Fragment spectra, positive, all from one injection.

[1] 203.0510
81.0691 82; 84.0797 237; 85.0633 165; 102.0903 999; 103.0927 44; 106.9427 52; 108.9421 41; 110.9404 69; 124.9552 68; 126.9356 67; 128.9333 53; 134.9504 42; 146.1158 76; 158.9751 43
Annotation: Unassigned. RT 0.2 min.

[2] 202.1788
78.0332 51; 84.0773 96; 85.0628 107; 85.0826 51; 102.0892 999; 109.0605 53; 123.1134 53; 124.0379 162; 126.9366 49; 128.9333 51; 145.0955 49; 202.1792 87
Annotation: Tentative composition C11H24NO2+. This scan alone may not settle the call. Much of the strong signal is not assigned to this ion. RT 0.3 min.

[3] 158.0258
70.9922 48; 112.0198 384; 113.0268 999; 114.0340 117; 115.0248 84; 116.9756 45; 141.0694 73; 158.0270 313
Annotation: Mass differences fit CO2 to 114.0340, CH2O2 to 112.0198. RT 0.6 min.

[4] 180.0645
77.0374 248 <C6H5+ phenyl>; 78.0410 53; 92.0446 81; 93.0684 43 <C7H9+>; 94.0638 999 <C6H8N+>; 95.0482 108 <C6H7O+>; 95.0674 97; 105.0433 306; 106.0460 47; 109.0643 40 <C7H9O+>; 120.0435 117 <C7H6NO+>; 121.0479 55; 138.0547 55; 162.0557 38
Annotation: Likely 4-Acetamidobenzoic acid, CC(=O)Nc1ccc(C(=O)O)cc1 (C9H9NO3, [M+H]+). Class: Benzene and substituted derivatives. (p = 0.81). RT 2.2 min.
Possible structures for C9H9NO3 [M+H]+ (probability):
- 4-Acetamidobenzoic acid, CC(=O)Nc1ccc(C(=O)O)cc1, p=81%
- other, p=19%

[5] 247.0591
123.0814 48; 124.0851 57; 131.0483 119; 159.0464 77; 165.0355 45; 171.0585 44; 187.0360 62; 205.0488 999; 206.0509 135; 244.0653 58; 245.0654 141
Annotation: Tentatively CC(=O)CC1C(=O)C(=O)c2c(O)cccc2C1=O (C13H10O5, [M+H]+). RT 2.5 min.

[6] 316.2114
81.0690 118 <C6H9+>; 84.0792 110 <C5H10N+>; 95.0839 29; 101.0225 24; 102.0901 999 <C5H12NO+>; 103.0934 92; 105.0334 40 <C7H5O+>; 115.0381 141 <C5H7O3+>; 123.1155 383 <C9H15+>; 124.1188 55; 128.1050 87 <C7H14NO+>; 149.0581 44 <C9H9O2+>; 184.1674 33; 316.2109 245 <precursor>
Annotation: Ion C16H30NO5+, likely [M+H]+ of C16H29NO5; structure open. (p = 0.90). RT 2.2 min.
Possible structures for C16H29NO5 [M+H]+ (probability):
- COC(=O)CCC(=O)OCCN1C(C)(C)CC(O)CC1(C)C, p=11%
- CC1(C)CC(OC(=O)CCCC(=O)O)CC(C)(C)N1CCO (in silico), p=3%
- COC(=O)CCC(=O)OC1CC(C)(C)N(CCO)C(C)(C)C1 (in silico), p=3%
- other, p=83%

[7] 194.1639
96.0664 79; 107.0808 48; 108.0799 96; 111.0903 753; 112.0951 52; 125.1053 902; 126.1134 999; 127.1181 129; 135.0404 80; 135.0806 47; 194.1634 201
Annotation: Small ions: 111.0903 C6H11N2+, 108.0799 C7H10N+. RT 1.3 min.

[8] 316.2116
81.0671 46; 84.0796 92 <C5H10N+>; 85.0637 61 <C5H9O+>; 99.0437 220 <C5H7O2+>; 102.0902 113 <C5H12NO+>; 105.0320 94 <C7H5O+>; 115.0380 144 <C5H7O3+>; 149.0590 138 <C9H9O2+>; 159.0638 475 <C7H11O4+>; 160.0667 45; 176.0915 171; 216.1218 999 <C10H18NO4+>; 217.1247 113; 316.2093 273 <precursor>
Annotation: Tentatively COC(=O)CCC(=O)OCCN1C(C)(C)CC(O)CC1(C)C (C16H29NO5, [M+H]+). (p = 0.53). RT 1.5 min.
Possible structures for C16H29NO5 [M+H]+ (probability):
- COC(=O)CCC(=O)OCCN1C(C)(C)CC(O)CC1(C)C, p=53%
- C=C(CC(=O)OC)OOCCN1C(C)(C)CC(O)CC1(C)C, p=6%
- COC(=O)CCC(=O)OCCN1C(C)(C)CCC(O)C1(C)C, p=3%
- other, p=38%

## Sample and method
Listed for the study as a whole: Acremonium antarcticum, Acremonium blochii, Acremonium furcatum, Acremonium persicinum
Mass spectrometer: impact HD
Preparation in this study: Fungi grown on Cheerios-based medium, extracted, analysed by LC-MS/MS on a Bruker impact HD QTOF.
Method: LC-MS/MS, Bruker impact HD
Medium: Cheerios-based medium
Dataset: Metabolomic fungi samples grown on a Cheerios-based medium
Keywords: Metabolomic, fungi, Microbes, Cheerios
